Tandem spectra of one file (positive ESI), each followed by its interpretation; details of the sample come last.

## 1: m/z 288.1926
86.095 999 C5H12N+
129.103 806 C6H13N2O+
116.071 779 C5H10NO2+
143.119 744 C7H15N2O+
171.113 389 C8H15N2O2+
157.098 385 C7H13N2O2+
288.192 345 C13H26N3O4+ (precursor)
120.081 238 C8H10N+
84.080 193 C5H10N+
144.123 171
155.114 157
132.102 151 C6H14NO2+
167.120 149
84.042 137
209.119 137 C12H17O3+ loss of CH9N3O
260.196 134 C12H26N3O3+ loss of CO
192.141 130
88.039 129 C3H6NO2+
286.185 129
87.101 127
271.141 121
136.074 118 C8H10NO+
119.087 115
155.084 115 C12H11+
244.170 109
130.085 107 C6H12NO2+
175.121 106
110.071 104 C5H8N3+
Call: Tentative composition C13H26N3O4+. A better scan would help confirm this. Confidence 0.85. It comes off at 2.2 min.
Possible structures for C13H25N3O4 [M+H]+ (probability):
- Gly-Ile-Val, CCC(C)C(NC(=O)CN)C(=O)NC(C(=O)O)C(C)C 11%
- Val-Gly-Ile, CCC(C)C(NC(=O)CNC(=O)C(N)C(C)C)C(=O)O 7%
- Gly-Val-Ile, CCC(C)C(NC(=O)C(NC(=O)CN)C(C)C)C(=O)O 4%
- Ile-Gly-Val, CCC(C)C(N)C(=O)NCC(=O)NC(C(=O)O)C(C)C 3%
- other 75%

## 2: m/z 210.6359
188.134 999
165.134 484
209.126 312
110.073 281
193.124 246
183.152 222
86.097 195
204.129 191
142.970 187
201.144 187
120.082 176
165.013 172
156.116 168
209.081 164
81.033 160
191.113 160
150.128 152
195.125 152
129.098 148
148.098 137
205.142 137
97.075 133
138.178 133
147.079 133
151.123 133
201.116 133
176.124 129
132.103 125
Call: Unassigned. It comes off at 2.2 min.

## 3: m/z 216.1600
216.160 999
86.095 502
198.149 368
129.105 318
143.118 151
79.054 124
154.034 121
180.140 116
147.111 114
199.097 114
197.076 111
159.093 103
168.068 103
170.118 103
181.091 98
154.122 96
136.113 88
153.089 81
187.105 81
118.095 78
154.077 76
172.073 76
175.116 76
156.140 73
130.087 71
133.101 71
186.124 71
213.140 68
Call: C11H22NO3+; most likely C11H21NO3 as [M+H]+. No structure assigned. It comes off at 2.3 min.

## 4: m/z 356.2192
356.218 999 C17H30N3O5+ (precursor)
310.216 118
156.078 89
110.071 84 C5H8N3+
116.069 80 C5H10NO2+
86.096 77 C5H12N+
129.102 66 C6H13N2O+
200.143 49 C14H18N+
183.112 47 C9H15N2O2+
132.101 42 C6H14NO2+
120.082 39 C8H10N+
243.138 37 C16H19O2+
242.150 36 C11H20N3O3+
341.218 36
196.144 35 C10H18N3O+
229.158 35 C16H21O+
354.168 35
354.209 34
199.107 33 C9H15N2O3+
214.159 33 C15H20N+
339.196 31
224.139 30 C11H18N3O2+
342.201 29 C16H28N3O5+ loss of CH2
130.087 28 C6H12NO2+
197.129 27 C10H17N2O2+
227.101 26 C10H15N2O4+
182.130 24
143.116 24
Call: Tentative composition C17H30N3O5+. This ion alone may not settle the call. Confidence 0.64. It comes off at 2.2 min.

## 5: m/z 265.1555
265.156 999 C14H21N2O3+ (precursor)
120.082 872 C8H10N+
116.073 498
166.086 330 C9H12NO2+ loss of C5H9NO
86.096 260 C5H12N+
117.073 173
129.101 171 C6H13N2O+
167.088 158
85.036 150
248.131 140
104.052 139
115.088 139 C5H11N2O+
186.132 133
130.088 122
234.127 116
143.118 101 C7H15N2O+
219.147 99 C13H19N2O+ loss of CH2O2
222.068 99
130.069 95
229.110 91
84.080 87 C5H10N+
121.084 87
184.133 80 C10H18NO2+ loss of C4H3NO
263.138 80
164.117 78
212.148 78
234.094 76
113.065 74
Call: C14H21N2O3+; most likely C14H20N2O3 as [M+H]+. No structure assigned. Confidence 0.75. It comes off at 2.3 min.
Possible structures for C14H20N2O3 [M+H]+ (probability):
- 2-(5-aminopentanoylamino)-3-phenylpropanoic acid, NCCCCC(=O)NC(Cc1ccccc1)C(=O)O 19%
- Phenamide, CC(C)(N)CC(=O)NC(Cc1ccccc1)C(=O)O 4%
- other 77%

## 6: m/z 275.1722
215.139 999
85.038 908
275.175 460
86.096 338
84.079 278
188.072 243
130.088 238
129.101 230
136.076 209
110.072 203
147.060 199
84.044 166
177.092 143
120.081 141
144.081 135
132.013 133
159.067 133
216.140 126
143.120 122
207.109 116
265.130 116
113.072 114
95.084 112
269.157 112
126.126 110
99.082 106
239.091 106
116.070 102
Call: Neutral losses: C5H8 to 207.109. Low-mass fragments fit 126.126 C8H16N+, 120.081 C8H10N+, 116.070 C5H10NO2+, 113.072 C5H9N2O+, 99.082 C6H11O+, 86.096 C5H12N+, 85.038 C3H5N2O+, 84.079 C5H10N+. It comes off at 2.1 min.

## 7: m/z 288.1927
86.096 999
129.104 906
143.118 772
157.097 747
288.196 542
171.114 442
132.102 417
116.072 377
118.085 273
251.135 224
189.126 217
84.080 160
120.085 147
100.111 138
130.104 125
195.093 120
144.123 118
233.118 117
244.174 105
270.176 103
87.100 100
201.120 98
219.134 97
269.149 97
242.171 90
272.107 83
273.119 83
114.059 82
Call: Low-mass fragments fit 118.085 C5H12NO2+, 116.072 C5H10NO2+, 100.111 C6H14N+, 86.096 C5H12N+, 84.080 C5H10N+. It comes off at 2.3 min.

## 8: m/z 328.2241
326.174 999
280.166 777 C14H22N3O3+ loss of C2H8O
116.071 500 C5H10NO2+
213.161 465 C11H21N2O2+
328.224 431 C16H30N3O4+ (precursor)
185.167 213 C10H21N2O+
281.168 130
86.095 112 C5H12N+
196.135 108
187.145 99 C9H19N2O2+
117.074 98
215.141 91
214.165 88
120.080 84 C8H10N+
229.156 69 C11H21N2O3+ loss of C5H9NO
211.147 67
183.151 66 C10H19N2O+
110.070 62 C5H8N3+
265.154 59 C14H21N2O3+ loss of C2H9NO
84.080 52 C5H10N+
213.122 50 C10H17N2O3+
253.157 49
282.183 48 C14H24N3O3+ loss of C2H6O
186.168 46
129.103 45 C6H13N2O+
262.159 43
114.065 37
184.099 35
Call: Composition C16H30N3O4+; not identified further. Confidence 1.00. It comes off at 2.2 min.

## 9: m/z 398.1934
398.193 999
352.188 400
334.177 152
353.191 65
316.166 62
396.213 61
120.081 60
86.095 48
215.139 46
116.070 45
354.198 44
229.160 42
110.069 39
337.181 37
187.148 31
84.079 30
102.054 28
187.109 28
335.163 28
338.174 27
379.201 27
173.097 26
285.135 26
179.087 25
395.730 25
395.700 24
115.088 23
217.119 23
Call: Neutral losses: CH2O2 to 352.188, CH2O2 + H2O to 334.177. Low-mass fragments fit 116.070 C5H10NO2+, 115.088 C5H11N2O+, 102.054 C4H8NO2+, 86.095 C5H12N+. Ranked ion formulas (unconfirmed): C18H28N3O7+ (83% of fragment height). It comes off at 2.2 min.

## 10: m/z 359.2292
86.096 999 C5H12N+
359.231 826 C16H31N4O5+ (precursor)
116.071 519 C5H10NO2+
341.221 502 C16H29N4O4+ loss of H2O
357.218 455
243.135 442 C11H19N2O4+
183.114 434 C9H15N2O2+
197.130 429 C10H17N2O2+
242.150 412 C11H20N3O3+
132.102 409 C6H14NO2+
215.139 395 C10H19N2O3+
201.122 378 C9H17N2O3+
118.087 364 C5H12NO2+
342.206 359 C16H28N3O5+ loss of NH3
228.133 304 C10H18N3O3+
129.100 291
140.109 281
200.133 256
217.156 250 C10H21N2O3+
224.139 222 C11H18N3O2+
245.131 220
341.185 220
229.156 211 C11H21N2O3+
182.129 201 C9H16N3O+
117.037 192
211.110 180
133.106 179
343.201 170 C15H27N4O5+ loss of CH4
Call: Tentative composition C16H31N4O5+. Confidence 0.63. It comes off at 2.3 min.
Possible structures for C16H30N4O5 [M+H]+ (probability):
- Leu-Asn-Ile, CCC(C)C(NC(=O)C(CC(N)=O)NC(=O)C(N)CC(C)C)C(=O)O 14%
- Leu-Asn-Leu, CC(C)CC(N)C(=O)NC(CC(N)=O)C(=O)NC(CC(C)C)C(=O)O 5%
- Leu-Gln-Val, CC(C)CC(N)C(=O)NC(CCC(N)=O)C(=O)NC(C(=O)O)C(C)C 5%
- Ile-Asn-Ile, CCC(C)C(N)C(=O)NC(CC(N)=O)C(=O)NC(C(=O)O)C(C)CC 5%
- Val-Gln-Ile, CCC(C)C(NC(=O)C(CCC(N)=O)NC(=O)C(N)C(C)C)C(=O)O 4%
- other 67%

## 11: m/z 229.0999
229.098 999 C13H13N2O2+ (precursor)
183.093 777 C12H11N2+ loss of CH2O2
86.095 208
129.102 102
201.126 88
188.076 78
184.094 67
173.126 64
200.144 61
110.071 52
130.085 47
97.063 45
115.053 44 C9H7+
142.065 43 C10H8N+ loss of C3H5NO2
124.075 42 C7H10NO+
181.106 42
212.076 41
107.049 39 C7H7O+
224.080 37
193.059 36
166.120 35
211.130 33
145.099 32
147.083 32
162.971 32
213.148 32
171.107 31
157.126 29
Call: Tentatively CC1=NC(C(=O)O)Cc2c1[nH]c1ccccc21 (C13H12N2O2, [M+H]+). A better scan would help confirm this. Confidence 0.64. It comes off at 2.3 min.
Possible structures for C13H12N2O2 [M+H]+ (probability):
- CC1=NC(C(=O)O)Cc2c1[nH]c1ccccc21 64%
- other 36%

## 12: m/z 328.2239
328.224 999 C16H30N3O4+ (precursor)
116.070 755 C5H10NO2+
213.160 631 C11H21N2O2+
326.173 487
215.140 482 C10H19N2O3+
185.167 310 C10H21N2O+
86.095 279 C5H12N+
326.207 259
211.145 237 C11H19N2O2+
280.166 211 C14H22N3O3+ loss of C2H8O
120.081 175 C8H10N+
229.155 149 C11H21N2O3+ loss of C5H9NO
187.144 80 C9H19N2O2+
214.165 79
281.171 63
183.151 62
212.147 59
197.094 55 C9H13N2O3+
110.071 54 C5H8N3+
186.169 52
265.161 51
143.121 51
216.148 49 C13H18N3+
102.055 48 C4H8NO2+
171.113 46 C8H15N2O2+
114.064 43 C4H8N3O+
117.074 42
136.076 40 C8H10NO+
Call: [M+H]+ of C16H29N3O4; a weak lead is Ile-Val-Pro, CCC(C)C(N)C(=O)NC(C(=O)N1CCCC1C(=O)O)C(C)C or something close to it. Confidence 0.50. It comes off at 2.2 min.
Possible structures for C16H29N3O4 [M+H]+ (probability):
- Leu-Val-Pro, CC(C)CC(N)C(=O)NC(C(=O)N1CCCC1C(=O)O)C(C)C 6%
- Ile-Val-Pro, CCC(C)C(N)C(=O)NC(C(=O)N1CCCC1C(=O)O)C(C)C 6%
- other 88%

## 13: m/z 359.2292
357.217 999
359.230 711 C16H31N4O5+ (precursor)
197.131 596
132.103 580 C6H14NO2+
116.070 563 C5H10NO2+
183.114 465 C9H15N2O2+
214.157 387 C15H20N+
86.094 380
243.136 363
182.130 338
201.126 324 C14H17O+
341.220 311 C16H29N4O4+ loss of H2O
227.104 299 C10H15N2O4+
245.130 282 C14H17N2O2+
232.119 278 C10H18NO5+
200.135 269
118.085 238 C5H12NO2+
129.103 229 C6H13N2O+
242.151 223 C11H20N3O3+
246.130 222
342.206 206
228.132 201 C10H18N3O3+
84.045 200 C4H6NO+
217.137 197
311.215 187
262.160 181
129.065 180 C5H9N2O2+
204.123 180 C9H18NO4+
Call: C16H31N4O5+; most likely C16H30N4O5 as [M+H]+. No structure assigned. Confidence 0.86. It comes off at 2.2 min.

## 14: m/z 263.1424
120.081 999 C8H10N+
263.143 699 C11H23N2O3S+ (precursor)
116.072 301 C5H10NO2+
104.053 272 C4H10NS+
130.086 211 C6H12NO2+
121.085 139
188.072 87
132.104 55
245.091 52
205.097 50
175.093 48
215.139 48 C10H19N2O3+ loss of CH4S
86.094 45
129.103 42 C6H13N2O+
146.059 42
229.107 40
103.054 36
130.069 34
248.124 33
144.083 32
147.111 31
115.040 30
166.088 30
151.126 29
84.083 27
197.105 27
227.133 27
107.050 27
Call: C11H23N2O3S+; most likely C11H22N2O3S as [M+H]+. No structure assigned. A better scan would help confirm this. Confidence 0.78. It comes off at 2.1 min.

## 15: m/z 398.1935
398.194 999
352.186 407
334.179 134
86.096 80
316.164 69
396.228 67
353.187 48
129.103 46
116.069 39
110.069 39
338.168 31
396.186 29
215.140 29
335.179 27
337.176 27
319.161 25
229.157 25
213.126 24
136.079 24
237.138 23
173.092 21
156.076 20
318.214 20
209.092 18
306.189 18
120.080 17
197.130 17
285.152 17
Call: Neutral losses: CH2O2 to 352.186, CH2O2 + H2O to 334.179. Low-mass fragments fit 116.069 C5H10NO2+, 86.096 C5H12N+. Ranked ion formulas (unconfirmed): C18H28N3O7+ (82% of fragment height). It comes off at 2.2 min.

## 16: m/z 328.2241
328.224 999 C16H30N3O4+ (precursor)
116.071 822 C5H10NO2+
213.159 470 C11H21N2O2+
215.141 414 C10H19N2O3+
185.166 227 C10H21N2O+
326.211 209
326.173 179
86.096 174 C5H12N+
211.146 162
229.156 148 C11H21N2O3+ loss of C5H9NO
183.149 102 C10H19N2O+
120.081 90 C8H10N+
214.162 62
187.144 62 C9H19N2O2+
129.105 53
280.167 49 C14H22N3O3+ loss of C2H8O
212.145 46 C15H18N+
213.125 45
136.077 43 C8H10NO+
216.143 43
265.155 37 C14H21N2O3+ loss of C2H9NO
114.095 33
182.081 33 C9H12NO3+
117.072 33
173.127 32
197.130 32
164.071 31
326.679 31
Call: [M+H]+ of C16H29N3O4; a weak lead is Ile-Val-Pro, CCC(C)C(N)C(=O)NC(C(=O)N1CCCC1C(=O)O)C(C)C or something close to it. Confidence 0.50. It comes off at 2.3 min.
Possible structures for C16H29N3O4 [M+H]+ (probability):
- Leu-Val-Pro, CC(C)CC(N)C(=O)NC(C(=O)N1CCCC1C(=O)O)C(C)C 6%
- Ile-Val-Pro, CCC(C)C(N)C(=O)NC(C(=O)N1CCCC1C(=O)O)C(C)C 6%
- other 88%

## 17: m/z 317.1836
85.039 999 C3H5N2O+
173.129 591 C8H17N2O2+
86.095 519 C5H12N+
187.109 492 C8H15N2O3+
201.125 490
317.183 463 C13H25N4O5+ (precursor)
159.115 314
227.176 257 C12H23N2O2+ loss of CH2N2O3
116.070 217 C5H10NO2+
199.144 186 C10H19N2O2+
199.179 159 C11H23N2O+
155.107 145 C9H15O2+
257.153 125
258.153 106
315.194 106
120.079 103 C8H10N+
84.080 97 C5H10N+
203.142 94
129.104 89 C6H13N2O+
86.041 89
143.119 85 C7H15N2O+
171.151 83 C9H19N2O+
102.092 78 C5H12NO+
132.100 73
147.112 70 C6H15N2O2+
159.093 70 C10H11N2+
300.158 69 C13H22N3O5+ loss of NH3
160.115 65
Call: Tentative composition C13H25N4O5+. The call may need more than this one scan. Confidence 0.56. It comes off at 2.3 min.

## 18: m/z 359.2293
359.228 999 C16H31N4O5+ (precursor)
86.096 838 C5H12N+
357.216 688
116.071 555 C5H10NO2+
129.103 505 C6H13N2O+
341.218 460 C16H29N4O4+ loss of H2O
342.203 432 C16H28N3O5+ loss of NH3
197.129 416 C10H17N2O2+
243.138 406
182.131 382
132.103 332 C6H14NO2+
118.087 312 C5H12NO2+
227.106 310
183.114 296 C9H15N2O2+
225.162 277 C12H21N2O2+
215.140 270 C10H19N2O3+
214.154 268 C10H20N3O2+
242.151 262 C11H20N3O3+
84.045 248 C4H6NO+
232.117 233 C10H18NO5+
200.138 227 C9H18N3O2+
245.132 224
201.125 221
186.113 196 C9H16NO3+
228.135 179 C10H18N3O3+
136.076 160 C8H10NO+
224.140 154 C11H18N3O2+
84.082 152 C5H10N+
Call: Tentative composition C16H31N4O5+. Confidence 0.82. It comes off at 2.2 min.

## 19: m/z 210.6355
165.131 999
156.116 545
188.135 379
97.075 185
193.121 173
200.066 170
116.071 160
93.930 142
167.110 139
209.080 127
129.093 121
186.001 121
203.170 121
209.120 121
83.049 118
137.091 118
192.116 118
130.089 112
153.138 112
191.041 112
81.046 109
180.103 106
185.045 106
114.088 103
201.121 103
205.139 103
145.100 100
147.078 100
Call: No confident match or formula. It comes off at 2.2 min.

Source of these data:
Sample origin: Mus musculus
MS platform: maXis
Strain: C57Bl/6
Treatment: high-fat diet
Time: 6 months
Genotype: Cd8a knockout
Health: NASH, obesity, CD8KO
Material: feces
Antibiotics: none
Method: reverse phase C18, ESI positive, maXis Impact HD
Extract: ethanol-water (9:1)
Study: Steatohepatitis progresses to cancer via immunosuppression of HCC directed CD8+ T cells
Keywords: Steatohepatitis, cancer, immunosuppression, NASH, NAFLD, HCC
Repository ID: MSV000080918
